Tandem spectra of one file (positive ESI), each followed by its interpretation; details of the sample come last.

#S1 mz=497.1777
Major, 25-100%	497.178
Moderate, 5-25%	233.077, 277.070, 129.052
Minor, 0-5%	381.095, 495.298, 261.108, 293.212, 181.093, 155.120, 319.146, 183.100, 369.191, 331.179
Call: Tentative composition C25H30NaO9+. A better scan would help confirm this. Eluted at 5.0 min.

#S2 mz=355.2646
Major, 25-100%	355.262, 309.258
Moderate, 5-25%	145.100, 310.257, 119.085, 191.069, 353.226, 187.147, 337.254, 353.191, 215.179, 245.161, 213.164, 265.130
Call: Tentative composition C24H35O2+. May be an in-source fragment. Estimated probability 0.57. Eluted at 4.9 min.
Peak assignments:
  m/z 355.262 C24H35O2+ precursor
  m/z 337.254 C24H33O+ (loss of H2O)
  m/z 309.258 C23H33+ (loss of CH2O2)
  m/z 215.179 C16H23+ (loss of C8H12O2)
  m/z 213.164 C16H21+ (loss of C8H14O2)
  m/z 145.100 C11H13+
  m/z 119.085 C9H11+

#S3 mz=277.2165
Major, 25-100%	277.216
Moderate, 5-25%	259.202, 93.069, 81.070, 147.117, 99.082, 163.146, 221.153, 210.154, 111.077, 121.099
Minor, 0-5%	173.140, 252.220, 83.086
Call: Tentative composition C18H29O2+. Eluted at 5.1 min.

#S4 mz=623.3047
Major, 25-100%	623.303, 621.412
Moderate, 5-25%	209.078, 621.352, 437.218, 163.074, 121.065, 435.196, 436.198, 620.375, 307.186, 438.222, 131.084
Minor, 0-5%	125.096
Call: Low-mass fragments fit 125.096 C8H13O+, 121.065 C8H9O+. No formula scored well. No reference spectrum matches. Eluted at 5.0 min.

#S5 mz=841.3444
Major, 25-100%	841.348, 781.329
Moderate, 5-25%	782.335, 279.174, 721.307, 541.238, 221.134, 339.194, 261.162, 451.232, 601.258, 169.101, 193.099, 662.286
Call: Tentative composition C38H58NaO19+. A better scan would help confirm this. Estimated probability 0.81. Eluted at 5.0 min.
Peak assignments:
  m/z 841.348 C38H58NaO19+ precursor
  m/z 601.258 C30H42NaO11+
  m/z 541.238 C28H38NaO9+
  m/z 279.174 C20H23O+
  m/z 221.134 C17H17+
  m/z 169.101 C13H13+

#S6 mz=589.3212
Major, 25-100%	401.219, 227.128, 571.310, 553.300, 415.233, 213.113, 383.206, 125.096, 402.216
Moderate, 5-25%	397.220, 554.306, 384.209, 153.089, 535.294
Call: Tentative composition C29H49O12+. Eluted at 4.9 min.
Peak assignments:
  m/z 571.310 C29H47O11+ (loss of H2O)
  m/z 554.306 C29H46O10+•
  m/z 553.300 C29H45O10+ (loss of 2 H2O)
  m/z 415.233 C21H35O8+ (loss of C8H14O4)
  m/z 401.219 C20H33O8+ (loss of C9H16O4)
  m/z 397.220 C21H33O7+ (loss of C8H16O5)
  m/z 383.206 C20H31O7+
  m/z 227.128 C12H19O4+
  m/z 213.113 C11H17O4+
  m/z 125.096 C8H13O+

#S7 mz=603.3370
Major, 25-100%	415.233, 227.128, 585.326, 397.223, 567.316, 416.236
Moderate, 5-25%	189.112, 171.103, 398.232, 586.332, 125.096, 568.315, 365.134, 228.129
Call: Tentative composition C30H51O12+. Eluted at 5.1 min.
Peak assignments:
  m/z 585.326 C30H49O11+ (loss of H2O)
  m/z 567.316 C30H47O10+ (loss of 2 H2O)
  m/z 415.233 C21H35O8+ (loss of C9H16O4)
  m/z 397.223 C21H33O7+
  m/z 227.128 C12H19O4+
  m/z 189.112 C9H17O4+
  m/z 125.096 C8H13O+

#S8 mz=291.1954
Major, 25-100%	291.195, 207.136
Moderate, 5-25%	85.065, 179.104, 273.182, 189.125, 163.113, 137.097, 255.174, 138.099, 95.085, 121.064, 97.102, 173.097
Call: The ion is C18H27O3+. Eluted at 5.1 min.

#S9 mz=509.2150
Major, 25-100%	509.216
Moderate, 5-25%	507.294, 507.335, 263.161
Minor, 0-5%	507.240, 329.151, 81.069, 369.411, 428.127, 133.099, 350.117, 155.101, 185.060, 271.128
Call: Tentative composition C27H34NaO8+. Eluted at 5.1 min.

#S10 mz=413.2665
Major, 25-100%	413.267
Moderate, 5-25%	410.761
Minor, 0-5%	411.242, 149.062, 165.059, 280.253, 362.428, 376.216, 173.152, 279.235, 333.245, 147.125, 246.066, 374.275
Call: Tentative composition C24H38NaO4+. A better scan would help confirm this. Eluted at 5.0 min.

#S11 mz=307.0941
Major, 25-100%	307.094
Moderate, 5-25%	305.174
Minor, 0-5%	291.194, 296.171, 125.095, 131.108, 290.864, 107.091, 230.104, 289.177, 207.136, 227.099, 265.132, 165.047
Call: Tentative composition C17H16NaO4+. A better scan would help confirm this. Eluted at 4.9 min.

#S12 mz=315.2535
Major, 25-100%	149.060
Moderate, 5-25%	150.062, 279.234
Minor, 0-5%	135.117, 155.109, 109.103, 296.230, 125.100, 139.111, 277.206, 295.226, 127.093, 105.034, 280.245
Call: Tentative composition C18H35O4+. A better scan would help confirm this. Eluted at 5.0 min.

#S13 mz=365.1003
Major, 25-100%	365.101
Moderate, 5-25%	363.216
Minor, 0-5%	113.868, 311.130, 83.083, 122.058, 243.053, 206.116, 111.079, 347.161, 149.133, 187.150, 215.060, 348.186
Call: Tentative composition C19H18NaO6+. A better scan would help confirm this. Eluted at 5.0 min.

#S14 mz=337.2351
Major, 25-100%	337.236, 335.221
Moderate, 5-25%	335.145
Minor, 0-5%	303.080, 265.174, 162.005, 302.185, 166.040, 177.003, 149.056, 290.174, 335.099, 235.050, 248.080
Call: Tentative composition C18H34NaO4+. A better scan would help confirm this. Eluted at 5.1 min.

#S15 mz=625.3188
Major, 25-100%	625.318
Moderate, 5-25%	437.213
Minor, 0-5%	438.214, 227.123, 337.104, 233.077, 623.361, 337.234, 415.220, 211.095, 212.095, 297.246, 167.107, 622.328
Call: Tentative composition C30H50NaO12+. A better scan would help confirm this. Estimated probability 0.80. Eluted at 5.1 min.
Peak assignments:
  m/z 625.318 C30H50NaO12+ precursor
  m/z 437.213 C21H34NaO8+ (loss of C9H16O4)
  m/z 337.234 C18H34NaO4+
  m/z 211.095 C9H16NaO4+
  m/z 167.107 C10H15O2+
Possible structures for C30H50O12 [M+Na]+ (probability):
  0.14 CC(CC(=O)O)OC1OC(COC(=O)C(C)(C)C)C(OC(=O)C(C)(C)C)C(OC(=O)C(C)(C)C)C1OC(=O)C(C)(C)C
  0.86 other

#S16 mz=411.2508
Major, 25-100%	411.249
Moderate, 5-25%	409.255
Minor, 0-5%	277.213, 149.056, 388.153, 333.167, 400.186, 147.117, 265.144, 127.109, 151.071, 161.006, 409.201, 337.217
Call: Tentative composition C24H36NaO4+. Eluted at 5.0 min.

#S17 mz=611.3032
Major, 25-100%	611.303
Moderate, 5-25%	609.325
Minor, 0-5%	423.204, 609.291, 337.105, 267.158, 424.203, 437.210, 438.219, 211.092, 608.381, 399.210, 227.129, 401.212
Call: The ion is C29H48NaO12+. A better scan would help confirm this. Eluted at 4.9 min.

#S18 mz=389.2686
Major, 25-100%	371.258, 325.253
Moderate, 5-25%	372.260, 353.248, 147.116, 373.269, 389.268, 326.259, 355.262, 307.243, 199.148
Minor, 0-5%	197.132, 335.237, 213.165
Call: [M+H]+ of C24H36O4; a weak lead is 3,12-Diketocholanic acid, CC(CCC(=O)O)C1CCC2C3CCC4CC(=O)CCC4(C)C3CC(=O)C12C or something close to it. Class: Steroids and steroid derivatives. Estimated probability 0.51. Eluted at 5.0 min.
Peak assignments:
  m/z 389.268 C24H37O4+ precursor
  m/z 371.258 C24H35O3+ (loss of H2O)
  m/z 353.248 C24H33O2+ (loss of 2 H2O)
  m/z 335.237 C24H31O+ (loss of 3 H2O)
  m/z 325.253 C23H33O+ (loss of CH2O2 + H2O)
  m/z 307.243 C23H31+ (loss of CH6O4)
  m/z 213.165 C16H21+ (loss of C8H16O4)
  m/z 199.148 C15H19+ (loss of C9H18O4)
  m/z 197.132 C15H17+ (loss of C9H20O4)
  m/z 147.116 C11H15+
Possible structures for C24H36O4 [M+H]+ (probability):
  0.32 3,12-Diketocholanic acid, CC(CCC(=O)O)C1CCC2C3CCC4CC(=O)CCC4(C)C3CC(=O)C12C
  0.05 7,12-Dioxo-5beta-cholan-24-oic acid, CC(CCC(=O)O)C1CCC2C3C(=O)CC4CCCCC4(C)C3CC(=O)C12C
  0.63 other

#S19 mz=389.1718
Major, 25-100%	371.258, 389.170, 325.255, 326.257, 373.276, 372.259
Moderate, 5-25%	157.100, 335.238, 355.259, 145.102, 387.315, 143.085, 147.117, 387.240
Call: Low-mass fragments fit 157.100 C12H13+, 147.117 C11H15+, 143.085 C11H11+. No formula scored well. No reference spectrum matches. Eluted at 5.0 min.

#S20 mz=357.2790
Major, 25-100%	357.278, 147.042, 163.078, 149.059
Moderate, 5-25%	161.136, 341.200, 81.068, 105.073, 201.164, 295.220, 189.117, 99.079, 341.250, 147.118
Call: Tentative composition C24H37O2+. Some main peaks are unassigned, so the spectrum may be mixed. Eluted at 4.9 min.

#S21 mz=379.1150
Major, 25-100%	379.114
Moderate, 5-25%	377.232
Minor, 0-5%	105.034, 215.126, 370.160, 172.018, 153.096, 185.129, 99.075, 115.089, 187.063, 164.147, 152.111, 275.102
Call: Tentative composition C20H20NaO6+. A better scan would help confirm this. Eluted at 4.9 min.

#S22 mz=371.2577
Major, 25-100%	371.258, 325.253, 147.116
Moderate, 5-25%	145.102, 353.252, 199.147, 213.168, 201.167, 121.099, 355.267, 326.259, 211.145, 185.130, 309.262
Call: The ion is C24H35O3+. A better scan would help confirm this. Estimated probability 0.97. Eluted at 5.0 min.
Peak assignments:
  m/z 371.258 C24H35O3+ precursor
  m/z 325.253 C23H33O+ (loss of CH2O2)
  m/z 199.147 C15H19+ (loss of C9H16O3)
  m/z 147.116 C11H15+
  m/z 145.102 C11H13+

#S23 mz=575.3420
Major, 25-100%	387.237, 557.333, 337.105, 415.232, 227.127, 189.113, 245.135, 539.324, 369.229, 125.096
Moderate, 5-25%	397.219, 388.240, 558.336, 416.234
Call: Tentative composition C29H51O11+. Eluted at 5.0 min.
Peak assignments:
  m/z 557.333 C29H49O10+ (loss of H2O)
  m/z 539.324 C29H47O9+ (loss of 2 H2O)
  m/z 415.232 C21H35O8+ (loss of C8H16O3)
  m/z 387.237 C20H35O7+ (loss of C9H16O4)
  m/z 369.229 C20H33O6+
  m/z 227.127 C12H19O4+
  m/z 189.113 C9H17O4+
  m/z 125.096 C8H13O+

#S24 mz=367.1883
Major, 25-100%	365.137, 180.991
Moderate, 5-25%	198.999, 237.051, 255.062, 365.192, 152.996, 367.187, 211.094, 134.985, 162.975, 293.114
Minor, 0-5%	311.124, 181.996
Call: Tentative composition C16H32O7P+. A better scan would help confirm this. Eluted at 5.0 min.

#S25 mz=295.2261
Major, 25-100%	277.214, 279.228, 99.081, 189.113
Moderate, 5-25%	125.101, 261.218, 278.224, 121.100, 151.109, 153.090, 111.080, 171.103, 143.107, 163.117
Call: The ion is C18H31O3+. Eluted at 4.9 min.

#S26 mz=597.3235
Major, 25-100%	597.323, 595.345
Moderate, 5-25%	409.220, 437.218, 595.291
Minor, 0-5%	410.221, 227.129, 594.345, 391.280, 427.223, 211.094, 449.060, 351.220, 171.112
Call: The ion is C29H50NaO11+. A better scan would help confirm this. Eluted at 5.0 min.

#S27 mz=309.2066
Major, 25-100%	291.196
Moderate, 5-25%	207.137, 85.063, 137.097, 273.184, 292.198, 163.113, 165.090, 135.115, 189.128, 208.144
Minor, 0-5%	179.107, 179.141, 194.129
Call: C18H29O4+; most likely C18H28O4 as [M+H]+. No structure assigned. Estimated probability 0.77. Eluted at 5.1 min.
Peak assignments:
  m/z 291.196 C18H27O3+ (loss of H2O)
  m/z 273.184 C18H25O2+ (loss of 2 H2O)
  m/z 207.137 C13H19O2+ (loss of C5H10O2)
  m/z 189.128 C13H17O+ (loss of C5H12O3)
  m/z 179.107 C11H15O2+ (loss of C7H14O2)
  m/z 165.090 C10H13O2+ (loss of C8H16O2)
  m/z 137.097 C9H13O+ (loss of C9H16O3)

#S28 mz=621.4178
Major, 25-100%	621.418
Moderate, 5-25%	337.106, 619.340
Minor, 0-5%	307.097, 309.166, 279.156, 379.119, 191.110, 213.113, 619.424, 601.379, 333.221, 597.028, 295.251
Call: The ion is C30H62NaO11+. This ion alone may not settle the call. Eluted at 4.9 min.

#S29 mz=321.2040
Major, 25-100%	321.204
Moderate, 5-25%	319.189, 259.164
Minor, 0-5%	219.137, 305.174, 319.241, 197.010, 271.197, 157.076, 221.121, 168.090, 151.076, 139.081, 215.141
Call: The ion is C17H30NaO4+. This ion alone may not settle the call. Eluted at 5.1 min.

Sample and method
Organism: Homo sapiens
Mass spectrometer: maXis
Material: feces
Data set: Danone fermentation study
